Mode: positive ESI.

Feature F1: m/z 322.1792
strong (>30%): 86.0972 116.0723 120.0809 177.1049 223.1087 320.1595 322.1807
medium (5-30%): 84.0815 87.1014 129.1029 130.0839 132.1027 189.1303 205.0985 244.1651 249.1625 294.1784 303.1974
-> Ion C16H24N3O4+, likely [M+H]+ of C16H23N3O4; structure open. This scan alone may not settle the call. tR 145 s.
Annotated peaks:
322.1807 C16H24N3O4+ (precursor)
249.1625 C14H21N2O2+
223.1087 C11H15N2O3+
205.0985 C11H13N2O2+
189.1303 C13H17O+
177.1049 C10H13N2O+
132.1027 C6H14NO2+
129.1029 C6H13N2O+
120.0809 C8H10N+
116.0723 C5H10NO2+
86.0972 C5H12N+
84.0815 C5H10N+

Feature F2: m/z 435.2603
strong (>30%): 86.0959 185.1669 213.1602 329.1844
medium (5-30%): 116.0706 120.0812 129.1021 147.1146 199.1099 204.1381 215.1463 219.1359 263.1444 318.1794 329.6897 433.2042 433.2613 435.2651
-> Fragments with one fitting formula: 116.0706 C5H10NO2+, 86.0959 C5H12N+. Possible markers: 86.0959 (leucine or isoleucine immonium). tR 148 s.

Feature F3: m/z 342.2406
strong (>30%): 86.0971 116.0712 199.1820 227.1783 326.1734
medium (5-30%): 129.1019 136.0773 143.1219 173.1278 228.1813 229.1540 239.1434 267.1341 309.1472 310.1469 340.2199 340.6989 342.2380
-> Tentative composition C17H32N3O4+. tR 141 s.
Ranked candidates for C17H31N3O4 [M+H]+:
Ile-Ile-Pro, CCC(C)C(N)C(=O)NC(C(=O)N1CCCC1C(=O)O)C(C)CC (0.16)
Leu-Ile-Pro, CCC(C)C(NC(=O)C(N)CC(C)C)C(=O)N1CCCC1C(=O)O (0.13)
Ile-Leu-Pro, CCC(C)C(N)C(=O)NC(CC(C)C)C(=O)N1CCCC1C(=O)O (0.12)
Leu-Leu-Pro, CC(C)CC(N)C(=O)NC(CC(C)C)C(=O)N1CCCC1C(=O)O (0.12)
something else (0.47)
Annotated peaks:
342.2380 C17H32N3O4+ (precursor)
229.1540 C11H21N2O3+
227.1783 C12H23N2O2+
199.1820 C11H23N2O+
173.1278 C8H17N2O2+
136.0773 C8H10NO+
129.1019 C6H13N2O+
116.0712 C5H10NO2+
86.0971 C5H12N+

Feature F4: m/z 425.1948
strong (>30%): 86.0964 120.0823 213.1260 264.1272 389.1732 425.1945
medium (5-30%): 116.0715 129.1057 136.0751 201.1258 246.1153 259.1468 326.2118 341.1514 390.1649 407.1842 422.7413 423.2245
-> Ion C20H29N2O8+, likely [M+H]+ of C20H28N2O8; structure open. Class: Carboxylic acids and derivatives. This scan alone may not settle the call. tR 141 s.
Ranked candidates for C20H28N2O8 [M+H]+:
O=C(CNC(Cc1ccccc1)C(=O)N1CCCC1C(=O)O)C(O)C(O)C(O)CO (in silico) (0.09)
O=C(O)C1CCCN1C(=O)C(Cc1ccccc1)NCC1(O)OC(CO)C(O)C1O (in silico) (0.04)
something else (0.87)
Annotated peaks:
425.1945 C20H29N2O8+ (precursor)
407.1842 C20H27N2O7+
389.1732 C20H25N2O6+
341.1514 C19H21N2O4+
259.1468 C15H19N2O2+
246.1153 C14H16NO3+
213.1260 C10H17N2O3+
201.1258 C9H17N2O3+
136.0751 C8H10NO+
120.0823 C8H10N+
116.0715 C5H10NO2+
86.0964 C5H12N+

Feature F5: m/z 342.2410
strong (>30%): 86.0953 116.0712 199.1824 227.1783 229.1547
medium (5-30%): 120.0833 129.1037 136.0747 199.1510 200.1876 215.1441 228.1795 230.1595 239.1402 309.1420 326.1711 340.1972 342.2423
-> Ion C17H32N3O4+, likely [M+H]+ of C17H31N3O4; structure open. This scan alone may not settle the call. tR 142 s.
Ranked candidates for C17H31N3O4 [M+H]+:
Leu-Ile-Pro, CCC(C)C(NC(=O)C(N)CC(C)C)C(=O)N1CCCC1C(=O)O (0.15)
Ile-Ile-Pro, CCC(C)C(N)C(=O)NC(C(=O)N1CCCC1C(=O)O)C(C)CC (0.14)
Ile-Leu-Pro, CCC(C)C(N)C(=O)NC(CC(C)C)C(=O)N1CCCC1C(=O)O (0.12)
Leu-Leu-Pro, CC(C)CC(N)C(=O)NC(CC(C)C)C(=O)N1CCCC1C(=O)O (0.11)
something else (0.48)
Annotated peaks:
342.2423 C17H32N3O4+ (precursor)
239.1402 C12H19N2O3+
229.1547 C11H21N2O3+
227.1783 C12H23N2O2+
215.1441 C15H19O+
199.1824 C11H23N2O+
199.1510 C15H19+
129.1037 C6H13N2O+
116.0712 C5H10NO2+
86.0953 C5H12N+

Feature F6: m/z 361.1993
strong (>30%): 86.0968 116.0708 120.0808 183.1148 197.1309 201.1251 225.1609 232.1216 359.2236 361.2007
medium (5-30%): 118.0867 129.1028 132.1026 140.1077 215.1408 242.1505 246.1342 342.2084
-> Tentative composition C16H29N2O7+. This scan alone may not settle the call. tR 135 s.
Annotated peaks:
361.2007 C16H29N2O7+ (precursor)
246.1342 C11H20NO5+
225.1609 C12H21N2O2+
215.1408 C10H19N2O3+
201.1251 C9H17N2O3+
197.1309 C10H17N2O2+
183.1148 C9H15N2O2+
140.1077 C8H14NO+
132.1026 C6H14NO2+
129.1028 C6H13N2O+
120.0808 C8H10N+
118.0867 C5H12NO2+
116.0708 C5H10NO2+
86.0968 C5H12N+

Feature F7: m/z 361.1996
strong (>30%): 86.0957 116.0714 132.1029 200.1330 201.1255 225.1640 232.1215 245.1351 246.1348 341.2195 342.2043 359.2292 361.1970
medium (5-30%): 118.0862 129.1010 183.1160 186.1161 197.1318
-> Tentative composition C16H29N2O7+. This scan alone may not settle the call. tR 133 s.
Annotated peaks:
361.1970 C16H29N2O7+ (precursor)
246.1348 C11H20NO5+
201.1255 C9H17N2O3+
197.1318 C15H17+
183.1160 C14H15+
132.1029 C6H14NO2+
118.0862 C5H12NO2+
116.0714 C5H10NO2+
86.0957 C5H12N+

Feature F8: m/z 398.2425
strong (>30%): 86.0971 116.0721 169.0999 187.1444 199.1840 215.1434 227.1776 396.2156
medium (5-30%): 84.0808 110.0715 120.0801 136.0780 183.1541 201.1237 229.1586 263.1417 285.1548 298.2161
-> Fragments with one fitting formula: 116.0721 C5H10NO2+, 86.0971 C5H12N+, 84.0808 C5H10N+. Possible markers: 86.0971 (leucine or isoleucine immonium), 84.0808 (lysine or pipecolate immonium). tR 133 s.

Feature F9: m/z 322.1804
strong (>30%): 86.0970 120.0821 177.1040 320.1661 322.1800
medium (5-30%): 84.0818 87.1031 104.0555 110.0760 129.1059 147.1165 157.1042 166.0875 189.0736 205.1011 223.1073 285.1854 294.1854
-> Tentative composition C16H24N3O4+. This scan alone may not settle the call. tR 144 s.
Annotated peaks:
322.1800 C16H24N3O4+ (precursor)
294.1854 C15H24N3O3+
223.1073 C11H15N2O3+
177.1040 C10H13N2O+
166.0875 C9H12NO2+
147.1165 C11H15+
120.0821 C8H10N+
86.0970 C5H12N+
84.0818 C5H10N+

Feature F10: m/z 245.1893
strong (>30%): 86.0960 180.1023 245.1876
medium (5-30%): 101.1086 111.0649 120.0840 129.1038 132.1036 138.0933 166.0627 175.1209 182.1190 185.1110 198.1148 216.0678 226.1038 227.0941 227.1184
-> Ion C12H25N2O3+, likely [M+H]+ of C12H24N2O3; structure open. Class: Carboxylic acids and derivatives. This scan alone may not settle the call. tR 140 s.
Ranked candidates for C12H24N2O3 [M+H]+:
Leucylleucine, CC(C)CC(N)C(=O)NC(CC(C)C)C(=O)O (0.13)
H-Leu-Ile-OH, CCC(C)C(NC(=O)C(N)CC(C)C)C(=O)O (0.08)
something else (0.79)
Annotated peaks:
245.1876 C12H25N2O3+ (precursor)
182.1190 C10H16NO2+
132.1036 C6H14NO2+
129.1038 C6H13N2O+
101.1086 C5H13N2+
86.0960 C5H12N+

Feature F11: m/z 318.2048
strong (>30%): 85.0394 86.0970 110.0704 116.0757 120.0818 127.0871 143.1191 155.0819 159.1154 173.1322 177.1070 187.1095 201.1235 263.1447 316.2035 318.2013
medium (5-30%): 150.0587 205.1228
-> Tentative composition C14H28N3O5+. This scan alone may not settle the call. tR 138 s.
Ranked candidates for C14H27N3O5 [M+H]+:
Ser-Ile-Val, CCC(C)C(NC(=O)C(N)CO)C(=O)NC(C(=O)O)C(C)C (0.15)
Leu-Ser-Val, CC(C)CC(N)C(=O)NC(CO)C(=O)NC(C(=O)O)C(C)C (0.07)
Ile-Ser-Val, CCC(C)C(N)C(=O)NC(CO)C(=O)NC(C(=O)O)C(C)C (0.07)
Ser-Leu-Val, CC(C)CC(NC(=O)C(N)CO)C(=O)NC(C(=O)O)C(C)C (0.05)
something else (0.66)
Annotated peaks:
318.2013 C14H28N3O5+ (precursor)
205.1228 C13H17O2+
201.1235 C9H17N2O3+
187.1095 C8H15N2O3+
173.1322 C13H17+
159.1154 C7H15N2O2+
155.0819 C7H11N2O2+
143.1191 C7H15N2O+
127.0871 C6H11N2O+
120.0818 C8H10N+
110.0704 C5H8N3+
86.0970 C5H12N+
85.0394 C3H5N2O+

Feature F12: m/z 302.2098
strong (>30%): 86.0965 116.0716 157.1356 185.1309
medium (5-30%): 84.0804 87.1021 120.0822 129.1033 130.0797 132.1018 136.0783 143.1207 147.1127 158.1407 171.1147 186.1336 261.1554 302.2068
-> Ion C14H28N3O4+, likely [M+H]+ of C14H27N3O4; structure open. This scan alone may not settle the call. tR 131 s.
Ranked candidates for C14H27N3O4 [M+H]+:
Ala-Leu-Val, CC(C)CC(NC(=O)C(C)N)C(=O)NC(C(=O)O)C(C)C (0.16)
Ala-Ile-Val, CCC(C)C(NC(=O)C(C)N)C(=O)NC(C(=O)O)C(C)C (0.08)
Ala-Val-Leu, CC(C)CC(NC(=O)C(NC(=O)C(C)N)C(C)C)C(=O)O (0.03)
something else (0.73)
Annotated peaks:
302.2068 C14H28N3O4+ (precursor)
185.1309 C9H17N2O2+
171.1147 C8H15N2O2+
157.1356 C8H17N2O+
147.1127 C6H15N2O2+
132.1018 C6H14NO2+
129.1033 C6H13N2O+
120.0822 C8H10N+
116.0716 C5H10NO2+
86.0965 C5H12N+
84.0804 C5H10N+

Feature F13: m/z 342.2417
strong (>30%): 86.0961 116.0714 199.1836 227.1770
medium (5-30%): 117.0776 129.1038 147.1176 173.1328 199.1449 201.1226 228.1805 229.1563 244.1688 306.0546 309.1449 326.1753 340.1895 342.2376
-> Ion C17H32N3O4+, likely [M+H]+ of C17H31N3O4; structure open. This scan alone may not settle the call. tR 140 s.
Ranked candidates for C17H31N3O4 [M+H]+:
Leu-Ile-Pro, CCC(C)C(NC(=O)C(N)CC(C)C)C(=O)N1CCCC1C(=O)O (0.15)
Ile-Ile-Pro, CCC(C)C(N)C(=O)NC(C(=O)N1CCCC1C(=O)O)C(C)CC (0.14)
Ile-Leu-Pro, CCC(C)C(N)C(=O)NC(CC(C)C)C(=O)N1CCCC1C(=O)O (0.12)
Leu-Leu-Pro, CC(C)CC(N)C(=O)NC(CC(C)C)C(=O)N1CCCC1C(=O)O (0.11)
something else (0.48)
Annotated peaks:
342.2376 C17H32N3O4+ (precursor)
229.1563 C11H21N2O3+
227.1770 C12H23N2O2+
201.1226 C9H17N2O3+
199.1836 C11H23N2O+
199.1449 C10H19N2O2+
173.1328 C13H17+
147.1176 C11H15+
129.1038 C6H13N2O+
116.0714 C5H10NO2+
86.0961 C5H12N+

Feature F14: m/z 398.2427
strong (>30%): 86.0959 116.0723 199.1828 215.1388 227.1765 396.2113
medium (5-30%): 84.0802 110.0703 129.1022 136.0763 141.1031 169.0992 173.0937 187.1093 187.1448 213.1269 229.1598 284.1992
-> Fragments with one fitting formula: 116.0723 C5H10NO2+, 86.0959 C5H12N+, 84.0802 C5H10N+. Possible markers: 86.0959 (leucine or isoleucine immonium), 84.0802 (lysine or pipecolate immonium). tR 136 s.

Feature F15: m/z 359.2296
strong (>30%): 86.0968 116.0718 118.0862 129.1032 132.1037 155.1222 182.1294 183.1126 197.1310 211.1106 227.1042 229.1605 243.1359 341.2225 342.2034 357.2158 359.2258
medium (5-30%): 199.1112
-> Losses from the precursor: NH3 to 342.2034. Candidate ion formulas, none certain: C16H31N4O5+ (score 0.70, explains 92%). The first would be C16H30N4O5 as [M+H]+. Under C16H31N4O5+: peaks explained: 342.2034 C16H28N3O5+, 341.2225 C16H29N4O4+, 243.1359 C11H19N2O4+, 227.1042 C10H15N2O4+, 211.1106 C10H15N2O3+, 199.1112 C14H15O+, 197.1310 C10H17N2O2+, 183.1126 C9H15N2O2+, 182.1294 C9H16N3O+, 132.1037 C6H14NO2+, 129.1032 C6H13N2O+, 118.0862 C5H12NO2+, 116.0718 C5H10NO2+, 86.0968 C5H12N+. tR 129 s.

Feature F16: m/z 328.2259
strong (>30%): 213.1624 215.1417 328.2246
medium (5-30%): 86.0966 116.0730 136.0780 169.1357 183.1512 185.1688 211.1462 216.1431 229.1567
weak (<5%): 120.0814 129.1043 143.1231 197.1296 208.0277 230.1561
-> Tentatively Ile-Pro-Val, CCC(C)C(N)C(=O)N1CCCC1C(=O)NC(C(=O)O)C(C)C or a related isomer (C16H29N3O4, [M+H]+). tR 141 s.
Ranked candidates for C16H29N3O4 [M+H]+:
Ile-Pro-Val, CCC(C)C(N)C(=O)N1CCCC1C(=O)NC(C(=O)O)C(C)C (0.14)
Leu-Pro-Val, CC(C)CC(N)C(=O)N1CCCC1C(=O)NC(C(=O)O)C(C)C (0.06)
Leu-Val-Pro, CC(C)CC(N)C(=O)NC(C(=O)N1CCCC1C(=O)O)C(C)C (0.03)
something else (0.77)
Annotated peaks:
328.2246 C16H30N3O4+ (precursor)
230.1561 C15H20NO+
229.1567 C11H21N2O3+
215.1417 C10H19N2O3+
213.1624 C11H21N2O2+
211.1462 C11H19N2O2+
197.1296 C10H17N2O2+
183.1512 C10H19N2O+
169.1357 C9H17N2O+
136.0780 C8H10NO+
129.1043 C6H13N2O+
120.0814 C8H10N+
116.0730 C5H10NO2+
86.0966 C5H12N+

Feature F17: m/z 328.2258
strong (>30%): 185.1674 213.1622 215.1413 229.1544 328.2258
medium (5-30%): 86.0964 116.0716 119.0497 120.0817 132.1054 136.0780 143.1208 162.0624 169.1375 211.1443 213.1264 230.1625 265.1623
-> Tentatively Ile-Pro-Val, CCC(C)C(N)C(=O)N1CCCC1C(=O)NC(C(=O)O)C(C)C or a related isomer (C16H29N3O4, [M+H]+). tR 140 s.
Ranked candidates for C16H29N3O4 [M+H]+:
Ile-Pro-Val, CCC(C)C(N)C(=O)N1CCCC1C(=O)NC(C(=O)O)C(C)C (0.13)
Leu-Pro-Val, CC(C)CC(N)C(=O)N1CCCC1C(=O)NC(C(=O)O)C(C)C (0.06)
Leu-Val-Pro, CC(C)CC(N)C(=O)NC(C(=O)N1CCCC1C(=O)O)C(C)C (0.03)
something else (0.78)
Annotated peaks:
328.2258 C16H30N3O4+ (precursor)
229.1544 C11H21N2O3+
215.1413 C10H19N2O3+
213.1622 C11H21N2O2+
211.1443 C11H19N2O2+
185.1674 C10H21N2O+
136.0780 C8H10NO+
120.0817 C8H10N+
119.0497 C8H7O+
116.0716 C5H10NO2+
86.0964 C5H12N+

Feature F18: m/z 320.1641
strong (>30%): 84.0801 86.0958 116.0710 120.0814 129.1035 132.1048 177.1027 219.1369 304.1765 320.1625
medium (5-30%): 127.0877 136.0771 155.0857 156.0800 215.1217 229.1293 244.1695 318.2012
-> Tentative composition C16H22N3O4+. This scan alone may not settle the call. tR 140 s.
Ranked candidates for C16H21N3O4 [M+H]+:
Gly-Phe-Pro, NCC(=O)NC(Cc1ccccc1)C(=O)N1CCCC1C(=O)O (0.06)
Gly-Pro-Phe, NCC(=O)N1CCCC1C(=O)NC(Cc1ccccc1)C(=O)O (0.06)
something else (0.88)
Annotated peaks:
320.1625 C16H22N3O4+ (precursor)
177.1027 C10H13N2O+
156.0800 C11H10N+
155.0857 C12H11+
136.0771 C8H10NO+
129.1035 C6H13N2O+
127.0877 C6H11N2O+
120.0814 C8H10N+
116.0710 C5H10NO2+
86.0958 C5H12N+
84.0801 C5H10N+

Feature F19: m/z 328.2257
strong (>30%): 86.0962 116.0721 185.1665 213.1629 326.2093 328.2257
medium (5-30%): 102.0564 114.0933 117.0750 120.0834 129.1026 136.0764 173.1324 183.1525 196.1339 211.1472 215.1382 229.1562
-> Tentatively Ile-Val-Pro, CCC(C)C(N)C(=O)NC(C(=O)N1CCCC1C(=O)O)C(C)C or a related isomer (C16H29N3O4, [M+H]+). tR 130 s.
Ranked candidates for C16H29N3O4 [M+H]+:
Leu-Val-Pro, CC(C)CC(N)C(=O)NC(C(=O)N1CCCC1C(=O)O)C(C)C (0.06)
Ile-Val-Pro, CCC(C)C(N)C(=O)NC(C(=O)N1CCCC1C(=O)O)C(C)C (0.06)
something else (0.88)
Annotated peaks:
328.2257 C16H30N3O4+ (precursor)
229.1562 C11H21N2O3+
215.1382 C10H19N2O3+
213.1629 C11H21N2O2+
211.1472 C11H19N2O2+
196.1339 C11H18NO2+
185.1665 C10H21N2O+
173.1324 C13H17+
136.0764 C8H10NO+
129.1026 C6H13N2O+
116.0721 C5H10NO2+
114.0933 C6H12NO+
102.0564 C4H8NO2+
86.0962 C5H12N+

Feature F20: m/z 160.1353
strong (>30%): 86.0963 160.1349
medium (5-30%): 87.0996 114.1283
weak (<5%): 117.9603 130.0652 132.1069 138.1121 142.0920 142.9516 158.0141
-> Composition C8H18NO2+; not identified further. This scan alone may not settle the call. tR 136 s.
Annotated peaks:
160.1349 C8H18NO2+ (precursor)
114.1283 C7H16N+
86.0963 C5H12N+

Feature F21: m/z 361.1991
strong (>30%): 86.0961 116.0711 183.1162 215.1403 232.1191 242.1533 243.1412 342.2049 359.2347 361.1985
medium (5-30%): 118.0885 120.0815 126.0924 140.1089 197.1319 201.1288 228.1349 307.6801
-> Tentative composition C16H29N2O7+. This scan alone may not settle the call. tR 136 s.
Annotated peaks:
361.1985 C16H29N2O7+ (precursor)
232.1191 C10H18NO5+
215.1403 C10H19N2O3+
201.1288 C14H17O+
197.1319 C15H17+
183.1162 C14H15+
140.1089 C8H14NO+
126.0924 C7H12NO+
120.0815 C8H10N+
118.0885 C5H12NO2+
116.0711 C5H10NO2+
86.0961 C5H12N+

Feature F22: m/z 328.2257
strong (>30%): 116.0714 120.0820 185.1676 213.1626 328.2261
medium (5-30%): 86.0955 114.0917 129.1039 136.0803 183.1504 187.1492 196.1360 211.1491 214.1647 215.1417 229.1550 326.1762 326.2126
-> Tentatively Ile-Val-Pro, CCC(C)C(N)C(=O)NC(C(=O)N1CCCC1C(=O)O)C(C)C or a related isomer (C16H29N3O4, [M+H]+). tR 131 s.
Ranked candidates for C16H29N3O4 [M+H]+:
Leu-Val-Pro, CC(C)CC(N)C(=O)NC(C(=O)N1CCCC1C(=O)O)C(C)C (0.06)
Ile-Val-Pro, CCC(C)C(N)C(=O)NC(C(=O)N1CCCC1C(=O)O)C(C)C (0.06)
something else (0.88)
Annotated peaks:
328.2261 C16H30N3O4+ (precursor)
229.1550 C11H21N2O3+
215.1417 C10H19N2O3+
213.1626 C11H21N2O2+
196.1360 C11H18NO2+
187.1492 C14H19+
185.1676 C10H21N2O+
183.1504 C10H19N2O+
129.1039 C6H13N2O+
120.0820 C8H10N+
116.0714 C5H10NO2+
114.0917 C6H12NO+
86.0955 C5H12N+

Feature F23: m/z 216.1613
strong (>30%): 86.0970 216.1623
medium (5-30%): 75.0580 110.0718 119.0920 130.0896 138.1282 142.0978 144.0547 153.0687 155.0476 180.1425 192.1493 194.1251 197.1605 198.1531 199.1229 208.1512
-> Tentative composition C11H22NO3+. tR 134 s.

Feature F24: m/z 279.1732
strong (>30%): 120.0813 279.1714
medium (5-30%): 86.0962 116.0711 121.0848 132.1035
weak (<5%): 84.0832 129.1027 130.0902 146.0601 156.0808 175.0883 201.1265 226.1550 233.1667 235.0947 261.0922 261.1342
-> Tentatively H-Phe-Leu-OH, CC(C)CC(NC(=O)C(N)Cc1ccccc1)C(=O)O or a related isomer (C15H22N2O3, [M+H]+). Class: Carboxylic acids and derivatives. tR 146 s.
Annotated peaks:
279.1714 C15H23N2O3+ (precursor)
233.1667 C14H21N2O+
132.1035 C6H14NO2+
129.1027 C6H13N2O+
120.0813 C8H10N+
116.0711 C5H10NO2+
86.0962 C5H12N+

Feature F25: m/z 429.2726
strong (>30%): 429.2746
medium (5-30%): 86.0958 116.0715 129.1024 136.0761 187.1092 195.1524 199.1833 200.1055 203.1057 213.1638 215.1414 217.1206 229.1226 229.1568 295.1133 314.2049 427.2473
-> Composition C20H37N4O6+; not identified further. This scan alone may not settle the call. tR 136 s.
Annotated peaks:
429.2746 C20H37N4O6+ (precursor)
229.1568 C11H21N2O3+
229.1226 C15H17O2+
217.1206 C9H17N2O4+
215.1414 C10H19N2O3+
213.1638 C16H21+
203.1057 C8H15N2O4+
199.1833 C11H23N2O+
195.1524 C11H19N2O+
187.1092 C8H15N2O3+
136.0761 C8H10NO+
129.1024 C6H13N2O+
116.0715 C5H10NO2+
86.0958 C5H12N+

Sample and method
Sample origin: Mus musculus
Acquired on: maXis
Study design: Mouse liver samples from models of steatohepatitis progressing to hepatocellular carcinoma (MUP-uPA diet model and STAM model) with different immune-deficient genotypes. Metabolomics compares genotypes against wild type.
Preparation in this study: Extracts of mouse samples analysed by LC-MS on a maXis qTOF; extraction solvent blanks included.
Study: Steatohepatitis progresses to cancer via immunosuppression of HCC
